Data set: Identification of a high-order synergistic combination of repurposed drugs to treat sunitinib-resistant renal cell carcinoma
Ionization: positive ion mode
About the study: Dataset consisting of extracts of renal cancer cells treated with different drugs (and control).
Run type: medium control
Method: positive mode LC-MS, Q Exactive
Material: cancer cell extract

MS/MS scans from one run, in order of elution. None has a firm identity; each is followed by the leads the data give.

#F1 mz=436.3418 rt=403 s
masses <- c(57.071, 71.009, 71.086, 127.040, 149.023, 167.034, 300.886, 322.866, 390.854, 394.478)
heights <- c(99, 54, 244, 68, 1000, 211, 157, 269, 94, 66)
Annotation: Likely formula C26H42O4 ([M+NH4]+, ion C26H46NO4+). Class: Benzene and substituted derivatives.
Structure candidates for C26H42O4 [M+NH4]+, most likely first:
Dinonyl phthalate, CCCCCCCCCOC(=O)c1ccccc1C(=O)OCCCCCCCCC, p=0.11
Octyl decyl phthalate, CCCCCCCCCCOC(=O)c1ccccc1C(=O)OCCCCCCCC, p=0.05
1-O-heptyl 2-O-undecyl benzene-1,2-dicarboxylate, CCCCCCCCCCCOC(=O)c1ccccc1C(=O)OCCCCCCC, p=0.04
bis(2-ethylheptyl) benzene-1,2-dicarboxylate, CCCCCC(CC)COC(=O)c1ccccc1C(=O)OCC(CC)CCCCC, p=0.03
other, p=0.77
Annotated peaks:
57.071 C4H9+
71.086 C5H11+
149.023 C8H5O3+
167.034 C8H7O4+

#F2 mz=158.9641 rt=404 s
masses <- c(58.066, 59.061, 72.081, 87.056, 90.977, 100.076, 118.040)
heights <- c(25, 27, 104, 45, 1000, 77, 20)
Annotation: Likely inorganic or metal-containing ion. A better scan would help confirm this.

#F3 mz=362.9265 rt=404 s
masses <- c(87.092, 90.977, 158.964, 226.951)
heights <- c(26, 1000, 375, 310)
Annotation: Likely inorganic or metal-containing ion.

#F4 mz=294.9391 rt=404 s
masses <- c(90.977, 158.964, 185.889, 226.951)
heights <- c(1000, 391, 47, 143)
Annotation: Likely inorganic or metal-containing ion.

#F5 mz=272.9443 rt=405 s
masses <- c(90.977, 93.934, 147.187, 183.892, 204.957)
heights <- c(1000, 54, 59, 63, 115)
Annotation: Likely inorganic or metal-containing ion.

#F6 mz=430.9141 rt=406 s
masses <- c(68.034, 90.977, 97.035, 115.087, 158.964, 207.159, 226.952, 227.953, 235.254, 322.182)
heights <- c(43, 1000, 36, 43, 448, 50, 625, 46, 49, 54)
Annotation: Likely salt cluster ion: C6H6O12Na7+.

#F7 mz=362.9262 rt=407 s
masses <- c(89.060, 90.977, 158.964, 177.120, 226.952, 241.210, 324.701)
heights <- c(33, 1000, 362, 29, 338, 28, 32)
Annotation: Likely inorganic or metal-containing ion.

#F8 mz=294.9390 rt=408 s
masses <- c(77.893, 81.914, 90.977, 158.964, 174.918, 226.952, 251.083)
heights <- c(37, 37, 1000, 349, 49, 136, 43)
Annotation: Likely inorganic or metal-containing ion.

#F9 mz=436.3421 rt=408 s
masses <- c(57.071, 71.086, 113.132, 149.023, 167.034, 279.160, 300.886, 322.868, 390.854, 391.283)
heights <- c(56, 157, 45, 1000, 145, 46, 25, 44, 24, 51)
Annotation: Likely formula C26H42O4 ([M+NH4]+, ion C26H46NO4+). Class: Benzene and substituted derivatives.
Structure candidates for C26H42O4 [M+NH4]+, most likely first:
Dinonyl phthalate, CCCCCCCCCOC(=O)c1ccccc1C(=O)OCCCCCCCCC, p=0.11
Octyl decyl phthalate, CCCCCCCCCCOC(=O)c1ccccc1C(=O)OCCCCCCCC, p=0.05
1-O-heptyl 2-O-undecyl benzene-1,2-dicarboxylate, CCCCCCCCCCCOC(=O)c1ccccc1C(=O)OCCCCCCC, p=0.04
bis(2-ethylheptyl) benzene-1,2-dicarboxylate, CCCCCC(CC)COC(=O)c1ccccc1C(=O)OCC(CC)CCCCC, p=0.03
other, p=0.77
Annotated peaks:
57.071 C4H9+
71.086 C5H11+
113.132 C8H17+
149.023 C8H5O3+
167.034 C8H7O4+
279.160 C16H23O4+ (loss of C10H23N)
391.283 C24H39O4+ (loss of C2H7N)

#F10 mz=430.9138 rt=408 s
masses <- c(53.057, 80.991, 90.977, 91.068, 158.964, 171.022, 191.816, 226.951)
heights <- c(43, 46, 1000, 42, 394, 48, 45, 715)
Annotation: Likely salt cluster ion: C6H6O12Na7+.

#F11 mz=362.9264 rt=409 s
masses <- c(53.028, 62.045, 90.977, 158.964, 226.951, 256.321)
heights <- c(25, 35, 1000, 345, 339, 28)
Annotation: Likely inorganic or metal-containing ion.

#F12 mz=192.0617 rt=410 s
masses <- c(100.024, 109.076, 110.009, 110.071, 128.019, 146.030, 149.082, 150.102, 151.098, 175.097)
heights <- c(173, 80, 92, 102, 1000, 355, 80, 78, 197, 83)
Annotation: No confident formula. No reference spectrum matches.

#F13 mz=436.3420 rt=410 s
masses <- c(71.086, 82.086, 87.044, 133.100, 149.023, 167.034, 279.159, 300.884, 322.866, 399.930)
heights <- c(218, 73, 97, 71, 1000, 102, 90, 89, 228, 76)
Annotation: Likely formula C26H42O4 ([M+NH4]+, ion C26H46NO4+). Class: Benzene and substituted derivatives.
Structure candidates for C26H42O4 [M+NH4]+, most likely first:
Dinonyl phthalate, CCCCCCCCCOC(=O)c1ccccc1C(=O)OCCCCCCCCC, p=0.11
Octyl decyl phthalate, CCCCCCCCCCOC(=O)c1ccccc1C(=O)OCCCCCCCC, p=0.05
1-O-heptyl 2-O-undecyl benzene-1,2-dicarboxylate, CCCCCCCCCCCOC(=O)c1ccccc1C(=O)OCCCCCCC, p=0.04
bis(2-ethylheptyl) benzene-1,2-dicarboxylate, CCCCCC(CC)COC(=O)c1ccccc1C(=O)OCC(CC)CCCCC, p=0.03
other, p=0.77
Annotated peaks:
71.086 C5H11+
87.044 C4H7O2+
149.023 C8H5O3+
167.034 C8H7O4+
279.159 C16H23O4+ (loss of C10H23N)

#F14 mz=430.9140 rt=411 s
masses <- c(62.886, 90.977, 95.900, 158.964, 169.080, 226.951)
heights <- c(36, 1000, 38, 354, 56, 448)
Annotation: Likely salt cluster ion: C6H6O12Na7+.

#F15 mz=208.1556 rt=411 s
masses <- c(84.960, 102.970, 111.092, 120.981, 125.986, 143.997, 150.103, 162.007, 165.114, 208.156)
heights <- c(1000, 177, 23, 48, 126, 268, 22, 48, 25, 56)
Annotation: Tentative composition C10H18N5+. The call may need more than this one scan. Some main peaks are unassigned, so the spectrum may be mixed.

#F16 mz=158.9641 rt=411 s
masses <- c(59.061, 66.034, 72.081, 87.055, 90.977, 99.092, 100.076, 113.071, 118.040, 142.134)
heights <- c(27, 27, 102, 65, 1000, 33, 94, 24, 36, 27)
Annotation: Likely inorganic or metal-containing ion. A better scan would help confirm this.

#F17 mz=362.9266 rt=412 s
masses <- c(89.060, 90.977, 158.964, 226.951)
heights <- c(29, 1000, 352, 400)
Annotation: Likely inorganic or metal-containing ion.

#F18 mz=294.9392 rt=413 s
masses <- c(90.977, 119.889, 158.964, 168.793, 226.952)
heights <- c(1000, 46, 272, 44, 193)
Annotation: Likely inorganic or metal-containing ion.

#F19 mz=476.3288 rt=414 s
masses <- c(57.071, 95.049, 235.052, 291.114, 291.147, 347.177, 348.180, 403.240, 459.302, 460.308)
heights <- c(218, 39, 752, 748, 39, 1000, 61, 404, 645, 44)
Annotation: [M+NH4]+ of C28H43O3P; best candidate, uncertain: bis(2,4-ditert-butylphenyl) hydrogen phosphite, CC(C)(C)c1ccc(OP(O)Oc2ccc(C(C)(C)C)cc2C(C)(C)C)c(C(C)(C)C)c1. Class: Benzene and substituted derivatives.
Structure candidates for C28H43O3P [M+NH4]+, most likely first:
bis(2,4-ditert-butylphenyl) hydrogen phosphite, CC(C)(C)c1ccc(OP(O)Oc2ccc(C(C)(C)C)cc2C(C)(C)C)c(C(C)(C)C)c1, p=0.56
other, p=0.44
Annotated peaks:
57.071 C4H9+
235.052 C12H12O3P+
291.114 C16H20O3P+ (loss of C12H27N)
347.177 C20H28O3P+ (loss of C8H19N)
403.240 C24H36O3P+ (loss of C4H11N)
459.302 C28H44O3P+ (loss of NH3)

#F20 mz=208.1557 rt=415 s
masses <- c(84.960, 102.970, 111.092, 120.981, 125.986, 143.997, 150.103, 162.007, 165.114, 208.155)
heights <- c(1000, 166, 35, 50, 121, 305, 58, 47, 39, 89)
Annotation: Tentative composition C10H18N5+. The call may need more than this one scan. Some main peaks are unassigned, so the spectrum may be mixed.

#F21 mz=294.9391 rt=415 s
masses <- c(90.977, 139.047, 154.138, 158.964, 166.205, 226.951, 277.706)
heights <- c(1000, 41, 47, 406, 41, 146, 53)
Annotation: Likely inorganic or metal-containing ion.

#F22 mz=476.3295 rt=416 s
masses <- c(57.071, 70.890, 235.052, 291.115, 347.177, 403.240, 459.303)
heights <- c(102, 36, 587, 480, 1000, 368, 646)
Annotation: [M+NH4]+ of C28H43O3P; best candidate, uncertain: bis(2,4-ditert-butylphenyl) hydrogen phosphite, CC(C)(C)c1ccc(OP(O)Oc2ccc(C(C)(C)C)cc2C(C)(C)C)c(C(C)(C)C)c1. Class: Benzene and substituted derivatives.
Structure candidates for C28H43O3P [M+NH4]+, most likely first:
bis(2,4-ditert-butylphenyl) hydrogen phosphite, CC(C)(C)c1ccc(OP(O)Oc2ccc(C(C)(C)C)cc2C(C)(C)C)c(C(C)(C)C)c1, p=0.57
other, p=0.43
Annotated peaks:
57.071 C4H9+
235.052 C12H12O3P+
291.115 C16H20O3P+ (loss of C12H27N)
347.177 C20H28O3P+ (loss of C8H19N)
403.240 C24H36O3P+ (loss of C4H11N)
459.303 C28H44O3P+ (loss of NH3)

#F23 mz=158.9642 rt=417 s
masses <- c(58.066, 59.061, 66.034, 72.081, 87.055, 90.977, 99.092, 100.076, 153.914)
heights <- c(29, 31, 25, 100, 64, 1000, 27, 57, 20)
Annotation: No confident formula. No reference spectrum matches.

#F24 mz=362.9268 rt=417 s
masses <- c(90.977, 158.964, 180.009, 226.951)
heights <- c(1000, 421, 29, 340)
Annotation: Likely inorganic or metal-containing ion.

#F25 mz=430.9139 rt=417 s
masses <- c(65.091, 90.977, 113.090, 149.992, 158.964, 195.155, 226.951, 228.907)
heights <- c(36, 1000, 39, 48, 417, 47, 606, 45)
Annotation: Likely salt cluster ion: C6H6O12Na7+.

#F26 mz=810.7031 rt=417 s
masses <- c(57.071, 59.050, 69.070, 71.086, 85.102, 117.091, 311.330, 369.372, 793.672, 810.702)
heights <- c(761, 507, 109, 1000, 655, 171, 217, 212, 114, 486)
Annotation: Likely formula C45H92O10 ([M+NH4]+, ion C45H96NO10+).
Structure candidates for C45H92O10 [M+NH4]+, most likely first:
CCCCCCCCCCCCCCCCCCOCC(C)OCC(C)OCC(C)OCC(C)OCC(C)OCC(C)OCC(C)OCC(C)OCC(C)O (in silico), p=0.13
CCCCCCCCCCCCCCCCCCOC(C)COC(C)COC(C)COC(C)COC(C)COC(C)COC(C)COC(C)COC(C)CO, p=0.07
other, p=0.80
Annotated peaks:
57.071 C4H9+
59.050 C3H7O+
69.070 C5H9+
71.086 C5H11+
85.102 C6H13+
117.091 C6H13O2+
311.330 C21H43O+
369.372 C24H49O2+
793.672 C45H93O10+ (loss of NH3)
810.702 C45H96NO10+ precursor

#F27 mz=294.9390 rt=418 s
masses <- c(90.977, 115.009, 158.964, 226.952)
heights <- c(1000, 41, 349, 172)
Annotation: Likely inorganic or metal-containing ion.

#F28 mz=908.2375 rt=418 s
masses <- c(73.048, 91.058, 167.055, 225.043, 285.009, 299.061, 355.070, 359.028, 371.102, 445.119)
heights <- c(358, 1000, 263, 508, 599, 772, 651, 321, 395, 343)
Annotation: Likely siloxane background ion.

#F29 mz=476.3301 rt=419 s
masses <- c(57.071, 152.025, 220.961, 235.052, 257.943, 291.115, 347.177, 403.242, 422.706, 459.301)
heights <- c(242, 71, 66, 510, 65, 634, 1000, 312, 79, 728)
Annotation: [M+NH4]+ of C28H43O3P; best candidate, uncertain: bis(2,4-ditert-butylphenyl) hydrogen phosphite, CC(C)(C)c1ccc(OP(O)Oc2ccc(C(C)(C)C)cc2C(C)(C)C)c(C(C)(C)C)c1. Class: Benzene and substituted derivatives.
Structure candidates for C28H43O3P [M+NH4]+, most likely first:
bis(2,4-ditert-butylphenyl) hydrogen phosphite, CC(C)(C)c1ccc(OP(O)Oc2ccc(C(C)(C)C)cc2C(C)(C)C)c(C(C)(C)C)c1, p=0.55
other, p=0.45
Annotated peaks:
57.071 C4H9+
235.052 C12H12O3P+
291.115 C16H20O3P+ (loss of C12H27N)
347.177 C20H28O3P+ (loss of C8H19N)
459.301 C28H44O3P+ (loss of NH3)

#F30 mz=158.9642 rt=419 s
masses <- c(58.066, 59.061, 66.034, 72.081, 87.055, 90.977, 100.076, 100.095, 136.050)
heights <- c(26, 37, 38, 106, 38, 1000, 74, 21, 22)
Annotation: No confident formula. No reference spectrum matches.
